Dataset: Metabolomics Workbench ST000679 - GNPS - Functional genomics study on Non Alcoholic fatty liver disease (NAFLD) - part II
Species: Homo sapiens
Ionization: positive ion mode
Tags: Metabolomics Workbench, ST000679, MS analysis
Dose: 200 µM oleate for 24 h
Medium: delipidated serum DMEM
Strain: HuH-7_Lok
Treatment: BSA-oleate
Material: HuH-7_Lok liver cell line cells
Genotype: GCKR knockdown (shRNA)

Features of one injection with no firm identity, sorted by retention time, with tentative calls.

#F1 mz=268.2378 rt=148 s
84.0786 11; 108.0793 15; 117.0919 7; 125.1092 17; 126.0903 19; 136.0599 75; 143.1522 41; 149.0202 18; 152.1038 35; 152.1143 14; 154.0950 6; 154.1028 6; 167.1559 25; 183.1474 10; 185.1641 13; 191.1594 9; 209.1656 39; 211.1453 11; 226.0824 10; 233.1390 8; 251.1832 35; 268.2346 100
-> No confident formula. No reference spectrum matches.

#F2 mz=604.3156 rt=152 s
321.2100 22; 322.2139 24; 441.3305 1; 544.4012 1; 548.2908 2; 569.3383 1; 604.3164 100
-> Formula candidates: C29H50NO10S+ 0.18. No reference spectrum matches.

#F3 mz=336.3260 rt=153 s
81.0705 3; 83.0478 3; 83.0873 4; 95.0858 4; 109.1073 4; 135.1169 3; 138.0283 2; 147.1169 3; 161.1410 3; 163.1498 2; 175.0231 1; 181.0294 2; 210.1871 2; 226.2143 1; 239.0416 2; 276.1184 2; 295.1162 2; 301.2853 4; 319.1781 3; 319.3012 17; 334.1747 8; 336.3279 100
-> Ion formula probably C22H42NO+.

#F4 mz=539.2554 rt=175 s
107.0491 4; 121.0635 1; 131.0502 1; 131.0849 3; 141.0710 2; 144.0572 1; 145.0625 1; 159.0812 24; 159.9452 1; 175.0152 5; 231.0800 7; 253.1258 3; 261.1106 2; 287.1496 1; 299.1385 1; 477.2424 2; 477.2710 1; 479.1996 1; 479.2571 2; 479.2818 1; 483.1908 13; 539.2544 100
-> Precursor loses C4H8 to 483.1908. Small ions: 131.0849 C10H11+. Formula candidates: C23H44N2O8PS+ 0.09. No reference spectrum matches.

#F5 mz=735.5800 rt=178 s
184.0738 3; 379.2819 100 = C21H40NaO4+; 735.5748 16 = precursor
-> Ion formula probably C42H80NaO8+. This scan alone may not settle the call.

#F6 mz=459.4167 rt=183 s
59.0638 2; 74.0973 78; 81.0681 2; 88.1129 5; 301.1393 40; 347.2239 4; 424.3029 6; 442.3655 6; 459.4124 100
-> Small ions: 88.1129 C5H14N+, 74.0973 C4H12N+. No confident formula. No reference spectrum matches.

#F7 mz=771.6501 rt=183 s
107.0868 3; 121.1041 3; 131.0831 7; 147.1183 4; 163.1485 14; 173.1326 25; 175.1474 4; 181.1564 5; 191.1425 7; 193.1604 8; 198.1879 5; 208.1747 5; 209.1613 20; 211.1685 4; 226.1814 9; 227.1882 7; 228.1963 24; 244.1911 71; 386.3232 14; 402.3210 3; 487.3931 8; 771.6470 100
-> Small ions: 173.1326 C13H17+, 163.1485 C12H19+. No confident formula. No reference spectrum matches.

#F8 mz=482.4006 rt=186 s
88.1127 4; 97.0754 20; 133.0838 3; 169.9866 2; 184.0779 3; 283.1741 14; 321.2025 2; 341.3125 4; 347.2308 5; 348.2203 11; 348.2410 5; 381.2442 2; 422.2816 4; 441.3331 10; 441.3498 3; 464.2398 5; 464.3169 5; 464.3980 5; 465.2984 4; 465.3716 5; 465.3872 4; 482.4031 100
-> Small ions: 97.0754 C5H9N2+, 88.1127 C5H14N+. No confident formula. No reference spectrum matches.

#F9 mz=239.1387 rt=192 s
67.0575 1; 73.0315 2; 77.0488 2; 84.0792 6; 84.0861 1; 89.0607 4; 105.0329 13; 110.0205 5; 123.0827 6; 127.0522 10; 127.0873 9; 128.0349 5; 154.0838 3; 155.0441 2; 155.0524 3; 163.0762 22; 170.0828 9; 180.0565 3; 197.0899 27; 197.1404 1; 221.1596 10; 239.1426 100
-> Small ions: 128.0349 C5H6NO3+, 127.0873 C6H11N2O+. No confident formula. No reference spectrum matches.

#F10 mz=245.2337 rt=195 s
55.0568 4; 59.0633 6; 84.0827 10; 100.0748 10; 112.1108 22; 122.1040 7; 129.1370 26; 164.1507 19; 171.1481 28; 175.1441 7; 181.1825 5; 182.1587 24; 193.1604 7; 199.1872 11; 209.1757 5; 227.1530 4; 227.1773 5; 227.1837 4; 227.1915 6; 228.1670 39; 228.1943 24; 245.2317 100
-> No confident formula. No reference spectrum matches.

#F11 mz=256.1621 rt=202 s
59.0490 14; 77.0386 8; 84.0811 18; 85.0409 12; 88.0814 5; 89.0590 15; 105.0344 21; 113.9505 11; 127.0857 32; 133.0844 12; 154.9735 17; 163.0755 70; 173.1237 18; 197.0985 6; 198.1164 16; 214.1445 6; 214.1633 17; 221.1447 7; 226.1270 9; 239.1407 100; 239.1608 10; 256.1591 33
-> Small ions: 89.0590 C4H9O2+, 84.0811 C5H10N+, 59.0490 C3H7O+. Possible markers: 84.0811 (lysine or pipecolate immonium). No confident formula. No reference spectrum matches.

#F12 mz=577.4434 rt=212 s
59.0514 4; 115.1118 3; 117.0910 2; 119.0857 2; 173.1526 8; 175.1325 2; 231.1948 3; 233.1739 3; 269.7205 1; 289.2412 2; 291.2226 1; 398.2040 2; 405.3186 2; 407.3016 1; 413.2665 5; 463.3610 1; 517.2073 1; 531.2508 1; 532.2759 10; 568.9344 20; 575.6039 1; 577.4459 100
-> Small ions: 119.0857 C9H11+, 117.0910 C6H13O2+, 115.1118 C7H15O+. No confident formula. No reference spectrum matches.

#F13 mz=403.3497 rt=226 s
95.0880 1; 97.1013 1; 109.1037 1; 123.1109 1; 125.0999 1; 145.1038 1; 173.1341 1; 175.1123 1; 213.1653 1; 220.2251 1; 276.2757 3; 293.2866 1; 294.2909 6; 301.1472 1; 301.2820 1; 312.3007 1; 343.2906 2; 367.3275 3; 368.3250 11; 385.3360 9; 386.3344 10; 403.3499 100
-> Precursor loses 2 H2O to 367.3275. Small ions: 97.1013 C7H13+. No confident formula. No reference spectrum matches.

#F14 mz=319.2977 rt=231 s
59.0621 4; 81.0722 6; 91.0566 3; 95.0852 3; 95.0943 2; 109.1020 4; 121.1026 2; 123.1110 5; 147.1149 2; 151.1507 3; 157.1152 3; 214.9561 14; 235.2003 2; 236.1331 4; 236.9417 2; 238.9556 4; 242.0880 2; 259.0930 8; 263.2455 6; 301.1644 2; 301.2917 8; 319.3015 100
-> Small ions: 109.1020 C8H13+, 95.0852 C7H11+. No confident formula. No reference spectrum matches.

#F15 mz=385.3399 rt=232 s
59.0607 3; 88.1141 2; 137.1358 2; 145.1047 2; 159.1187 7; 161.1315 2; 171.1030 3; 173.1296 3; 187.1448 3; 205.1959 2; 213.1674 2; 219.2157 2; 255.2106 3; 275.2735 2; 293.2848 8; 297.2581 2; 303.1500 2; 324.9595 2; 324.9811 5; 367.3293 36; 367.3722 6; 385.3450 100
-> Precursor loses H2O to 367.3293. Small ions: 59.0607 C2H7N2+. No confident formula. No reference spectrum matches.

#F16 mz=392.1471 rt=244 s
57.0729 6; 71.0877 9; 72.0907 3; 113.1335 5 = C8H17+; 114.1369 3; 121.0288 4 = C7H5O2+; 149.0233 100 = C8H5O3+; 150.0262 77; 167.0340 23 = C8H7O4+; 168.0376 15; 261.1499 3; 262.1533 5; 279.1605 9; 280.1638 13
-> Ion C21H23NNaO5+, likely [M+Na]+ of C21H23NO5; structure open.

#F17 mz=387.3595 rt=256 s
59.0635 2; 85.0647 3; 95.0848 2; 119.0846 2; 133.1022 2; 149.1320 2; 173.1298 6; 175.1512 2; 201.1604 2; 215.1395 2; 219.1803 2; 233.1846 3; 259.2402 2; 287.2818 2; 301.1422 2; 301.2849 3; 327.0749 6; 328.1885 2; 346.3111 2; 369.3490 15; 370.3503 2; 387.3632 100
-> Precursor loses H2O to 369.3490. Small ions: 149.1320 C11H17+, 95.0848 C7H11+, 85.0647 C5H9O+. No confident formula. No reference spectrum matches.

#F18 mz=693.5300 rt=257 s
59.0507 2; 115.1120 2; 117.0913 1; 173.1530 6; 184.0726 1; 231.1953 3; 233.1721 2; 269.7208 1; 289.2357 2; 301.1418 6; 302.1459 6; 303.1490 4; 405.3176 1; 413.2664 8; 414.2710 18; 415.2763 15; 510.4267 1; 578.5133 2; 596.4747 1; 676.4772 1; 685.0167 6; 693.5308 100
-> Small ions: 117.0913 C6H13O2+, 115.1120 C7H15O+. No confident formula. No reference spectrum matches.

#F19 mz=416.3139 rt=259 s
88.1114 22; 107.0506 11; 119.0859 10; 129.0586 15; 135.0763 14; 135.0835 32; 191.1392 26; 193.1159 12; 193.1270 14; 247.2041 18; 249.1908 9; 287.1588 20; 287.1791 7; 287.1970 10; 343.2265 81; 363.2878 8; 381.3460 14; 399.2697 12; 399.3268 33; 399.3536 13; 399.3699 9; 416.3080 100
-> Small ions: 119.0859 C9H11+, 88.1114 C5H14N+. No confident formula. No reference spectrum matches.

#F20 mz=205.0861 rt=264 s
57.0757 3; 65.0390 5 = C5H5+; 121.0263 3; 122.9387 3; 149.0234 100 = C8H5O3+ loss of C4H8; 149.0444 2; 188.0916 3; 188.1015 4; 188.1390 2; 205.0877 12 = precursor
-> [M+H-H2O]+ of C12H14O4, probably Monobutyl phthalate, CCCCOC(=O)c1ccccc1C(=O)O. This scan alone may not settle the call.
Ranked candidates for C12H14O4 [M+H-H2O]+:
  Monobutyl phthalate, CCCCOC(=O)c1ccccc1C(=O)O: 74%
  not listed: 26%

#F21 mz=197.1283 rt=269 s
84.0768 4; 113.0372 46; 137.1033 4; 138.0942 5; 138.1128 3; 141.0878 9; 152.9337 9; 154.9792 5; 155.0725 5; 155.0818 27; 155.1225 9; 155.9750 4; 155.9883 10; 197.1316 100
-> Precursor loses C3H6 to 155.0818. Small ions: 155.0818 C7H11N2O2+. No confident formula. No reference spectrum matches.

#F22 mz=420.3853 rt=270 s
71.0867 9; 85.1030 12; 149.0227 34; 150.0256 19; 157.0972 6; 159.1173 6 = C12H15+; 171.1355 5; 227.1769 6; 241.2015 6; 275.1664 13; 276.1619 5; 276.1869 6; 293.1682 8; 294.1914 7; 313.0035 5; 360.3138 7; 367.3366 55 = C27H43+ loss of 2 H2O + NH3; 385.3481 100 = C27H45O+ loss of H2O + NH3; 403.3335 8; 403.3587 39 = C27H47O2+ loss of NH3; 403.3898 10; 420.3837 22 = precursor
-> Ion formula probably C27H50NO2+. Another ion of the same compound would help confirm this.
